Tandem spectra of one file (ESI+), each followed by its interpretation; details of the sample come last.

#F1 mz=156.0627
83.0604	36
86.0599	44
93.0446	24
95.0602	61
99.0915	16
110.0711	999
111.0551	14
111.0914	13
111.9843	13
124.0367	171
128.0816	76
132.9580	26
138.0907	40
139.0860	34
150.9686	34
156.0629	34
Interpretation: Precursor loses CH4O to 124.0367. Low-mass fragments fit 110.0711 C5H8N3+. Formula: undetermined. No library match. RT = 21 s

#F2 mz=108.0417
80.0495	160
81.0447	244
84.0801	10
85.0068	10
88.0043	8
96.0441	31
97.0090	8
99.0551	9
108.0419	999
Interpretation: Formula: undetermined. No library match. RT = 22 s

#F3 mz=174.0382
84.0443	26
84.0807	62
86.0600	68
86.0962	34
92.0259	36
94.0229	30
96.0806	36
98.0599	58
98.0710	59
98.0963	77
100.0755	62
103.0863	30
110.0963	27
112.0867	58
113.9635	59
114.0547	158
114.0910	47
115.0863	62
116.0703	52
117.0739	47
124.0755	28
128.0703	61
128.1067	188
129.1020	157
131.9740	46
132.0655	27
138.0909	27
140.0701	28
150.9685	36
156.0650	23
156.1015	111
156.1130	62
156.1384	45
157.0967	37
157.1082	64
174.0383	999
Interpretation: Composition C5H5N5NaO+; not identified further. Another ion of the same compound would help confirm this. RT = 22 s

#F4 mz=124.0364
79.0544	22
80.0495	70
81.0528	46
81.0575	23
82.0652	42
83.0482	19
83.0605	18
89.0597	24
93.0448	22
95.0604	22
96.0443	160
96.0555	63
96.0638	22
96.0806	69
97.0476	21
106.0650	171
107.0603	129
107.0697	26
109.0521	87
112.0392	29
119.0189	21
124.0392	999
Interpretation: Composition C4H7NNaO2+; not identified further. Another ion of the same compound would help confirm this. RT = 23 s

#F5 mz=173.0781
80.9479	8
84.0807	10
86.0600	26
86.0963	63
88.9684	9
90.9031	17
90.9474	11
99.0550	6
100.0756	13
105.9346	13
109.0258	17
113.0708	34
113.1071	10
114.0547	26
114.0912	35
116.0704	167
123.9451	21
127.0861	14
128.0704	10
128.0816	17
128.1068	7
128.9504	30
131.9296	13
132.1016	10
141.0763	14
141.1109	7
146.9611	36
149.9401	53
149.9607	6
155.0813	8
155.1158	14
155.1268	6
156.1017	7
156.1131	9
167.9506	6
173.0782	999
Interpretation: Reads as inorganic or metal-containing ion. A better scan would help confirm this. Estimated probability 0.78. RT = 23 s

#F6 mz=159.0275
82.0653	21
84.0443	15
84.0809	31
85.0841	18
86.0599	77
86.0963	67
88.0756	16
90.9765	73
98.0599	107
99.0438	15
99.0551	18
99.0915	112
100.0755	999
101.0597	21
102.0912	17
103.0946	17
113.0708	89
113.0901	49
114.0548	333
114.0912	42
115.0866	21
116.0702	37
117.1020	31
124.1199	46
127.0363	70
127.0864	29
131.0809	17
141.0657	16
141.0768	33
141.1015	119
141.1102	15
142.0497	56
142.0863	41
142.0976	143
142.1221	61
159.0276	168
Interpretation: Best ion formula, uncertain: C5H4N4NaO+. Another ion of the same compound would help confirm this. Much of the strong signal is not assigned to this ion. RT = 23 s

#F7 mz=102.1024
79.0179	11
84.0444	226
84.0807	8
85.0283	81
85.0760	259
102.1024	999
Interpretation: Ion C4H12N3+, likely [M+H]+ of C4H11N3; structure open. RT = 25 s

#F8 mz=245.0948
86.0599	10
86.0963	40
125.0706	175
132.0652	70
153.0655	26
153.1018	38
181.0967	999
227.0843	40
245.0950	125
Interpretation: [M+H]+ of C10H16N2O3S; a weak lead is Cyclo(L-Pro-OMet), C[S+]([O-])CCC1NC(=O)C2CCCN2C1=O or something close to it. Likely class: Carboxylic acids and derivatives. Estimated probability 0.61. RT = 26 s.
Ranked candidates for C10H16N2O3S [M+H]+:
- 0.61 Cyclo(L-Pro-OMet), C[S+]([O-])CCC1NC(=O)C2CCCN2C1=O
- 0.39 not listed
Annotated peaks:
- 125.0706: C6H9N2O+
- 132.0652: C5H10NO3+
- 181.0967: C9H13N2O2+ (CH4OS lost)
- 245.0950: C10H17N2O3S+ precursor

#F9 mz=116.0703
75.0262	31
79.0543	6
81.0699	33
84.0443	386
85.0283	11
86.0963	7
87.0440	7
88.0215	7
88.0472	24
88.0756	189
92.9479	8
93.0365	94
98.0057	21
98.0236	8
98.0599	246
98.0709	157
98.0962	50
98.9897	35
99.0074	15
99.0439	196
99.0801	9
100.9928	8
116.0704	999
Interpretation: Ion C5H10NO2+, likely [M+H]+ of C5H9NO2; structure open. Estimated probability 0.80. RT = 26 s.
Annotated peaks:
- 84.0443: C4H6NO+ (CH4O lost)
- 88.0756: C4H10NO+ (CO lost)
- 98.0599: C5H8NO+ (H2O lost)
- 99.0439: C5H7O2+ (NH3 lost)
- 116.0704: C5H10NO2+ precursor

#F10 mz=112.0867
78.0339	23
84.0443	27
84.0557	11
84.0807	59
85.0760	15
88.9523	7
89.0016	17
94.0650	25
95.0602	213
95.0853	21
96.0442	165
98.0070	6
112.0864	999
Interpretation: Ion C5H10N3+, likely [M+H]+ of C5H9N3; structure open. RT = 26 s

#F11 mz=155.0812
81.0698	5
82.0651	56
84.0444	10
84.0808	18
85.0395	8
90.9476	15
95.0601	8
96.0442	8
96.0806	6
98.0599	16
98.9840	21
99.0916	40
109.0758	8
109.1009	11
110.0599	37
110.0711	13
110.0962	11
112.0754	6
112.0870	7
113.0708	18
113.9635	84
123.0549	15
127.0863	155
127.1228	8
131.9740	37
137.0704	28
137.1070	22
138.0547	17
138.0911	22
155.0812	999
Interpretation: Likely Cyclo-prolylglycine, O=C1NCC(=O)N2CCCC12 or a close isomer (C7H10N2O2, [M+H]+). Likely class: Carboxylic acids and derivatives. Estimated probability 0.81. RT = 27 s.
Ranked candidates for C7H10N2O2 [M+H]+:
- 0.81 Cyclo-prolylglycine, O=C1NCC(=O)N2CCCC12
- 0.19 not listed
Annotated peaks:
- 82.0651: C5H8N+ (C2H3NO2 lost)
- 84.0444: C4H6NO+ (C3H5NO lost)
- 84.0808: C5H10N+ (C2HNO2 lost)
- 85.0395: C3H5N2O+ (C4H6O lost)
- 95.0601: C5H7N2+ (C2H4O2 lost)
- 96.0442: C5H6NO+ (C2H5NO lost)
- 98.0599: C5H8NO+ (C2H3NO lost)
- 99.0916: C5H11N2+ (C2O2 lost)
- 109.0758: C6H9N2+ (CH2O2 lost)
- 110.0599: C6H8NO+ (CH3NO lost)
- 113.0708: C5H9N2O+ (C2H2O lost)
- 123.0549: C6H7N2O+ (CH4O lost)
- 127.0863: C6H11N2O+ (CO lost)
- 137.0704: C7H9N2O+ (H2O lost)
- 138.0547: C7H8NO2+ (NH3 lost)
- 155.0812: C7H11N2O2+ precursor

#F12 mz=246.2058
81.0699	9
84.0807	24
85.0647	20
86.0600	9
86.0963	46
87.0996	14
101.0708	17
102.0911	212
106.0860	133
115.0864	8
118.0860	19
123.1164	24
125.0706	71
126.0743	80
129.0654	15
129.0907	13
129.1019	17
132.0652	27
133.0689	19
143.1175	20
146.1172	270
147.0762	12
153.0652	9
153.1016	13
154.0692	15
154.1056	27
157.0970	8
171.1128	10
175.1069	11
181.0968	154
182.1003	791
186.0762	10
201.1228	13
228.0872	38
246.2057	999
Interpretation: Composition C13H28NO3+; not identified further. RT = 27 s

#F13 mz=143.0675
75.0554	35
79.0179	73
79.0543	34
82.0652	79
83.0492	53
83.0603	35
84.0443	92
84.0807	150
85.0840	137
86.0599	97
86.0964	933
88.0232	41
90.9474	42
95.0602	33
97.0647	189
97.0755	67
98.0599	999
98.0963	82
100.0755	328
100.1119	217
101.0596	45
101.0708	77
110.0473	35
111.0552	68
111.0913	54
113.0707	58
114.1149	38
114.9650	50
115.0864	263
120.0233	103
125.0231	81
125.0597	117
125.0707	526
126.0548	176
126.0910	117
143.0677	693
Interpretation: Low-mass fragments fit 113.0707 C5H9N2O+, 111.0552 C5H7N2O+, 101.0708 C4H9N2O+, 98.0599 C5H8NO+, 97.0755 C5H9N2+, 86.0599 C4H8NO+, 84.0443 C4H6NO+. Formula: undetermined. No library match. RT = 28 s

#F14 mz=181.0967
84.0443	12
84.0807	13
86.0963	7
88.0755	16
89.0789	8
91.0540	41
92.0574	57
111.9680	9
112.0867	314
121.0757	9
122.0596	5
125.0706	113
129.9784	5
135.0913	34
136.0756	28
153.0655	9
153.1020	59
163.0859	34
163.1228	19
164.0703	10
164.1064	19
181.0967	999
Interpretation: Composition C9H13N2O2+; not identified further. Estimated probability 0.96. RT = 28 s.
Annotated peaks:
- 84.0807: C5H10N+ (C4H3NO2 lost)
- 88.0755: C4H10NO+ (C5H3NO lost)
- 91.0540: C7H7+ (C2H6N2O2 lost)
- 125.0706: C6H9N2O+ (C3H4O lost)
- 135.0913: C8H11N2+ (CH2O2 lost)
- 136.0756: C8H10NO+ (CH3NO lost)
- 153.1020: C8H13N2O+ (CO lost)
- 163.0859: C9H11N2O+ (H2O lost)
- 181.0967: C9H13N2O2+ precursor

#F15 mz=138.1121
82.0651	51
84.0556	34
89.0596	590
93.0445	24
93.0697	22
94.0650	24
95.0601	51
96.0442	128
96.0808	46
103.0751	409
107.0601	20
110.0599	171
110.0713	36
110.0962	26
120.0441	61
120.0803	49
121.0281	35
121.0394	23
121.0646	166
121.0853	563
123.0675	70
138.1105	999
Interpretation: Ion C5H16NO3+, likely [M+NH4]+ of C5H12O3; structure open. A better scan would help confirm this. Estimated probability 0.88. RT = 29 s.
Ranked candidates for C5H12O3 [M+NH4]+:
- 0.37 2-(2-Methoxyethoxy)ethanol, COCCOCCO
- 0.63 not listed
Annotated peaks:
- 89.0596: C4H9O2+ (CH7NO lost)
- 103.0751: C5H11O2+ (H2O + NH3 lost)
- 121.0853: C5H13O3+ (NH3 lost)
- 138.1105: C5H16NO3+ precursor

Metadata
Organism: Homo sapiens
Acquired on: Q Exactive
Study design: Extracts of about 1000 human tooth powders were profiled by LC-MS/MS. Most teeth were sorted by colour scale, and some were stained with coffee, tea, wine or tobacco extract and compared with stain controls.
Extract: methanol-water (1:1)
Material: tooth powder
Clinical group: no disease reported
Method: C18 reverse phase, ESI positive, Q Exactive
Project: phase2 1000 teeth
Keywords: Teeth, Stains
MassIVE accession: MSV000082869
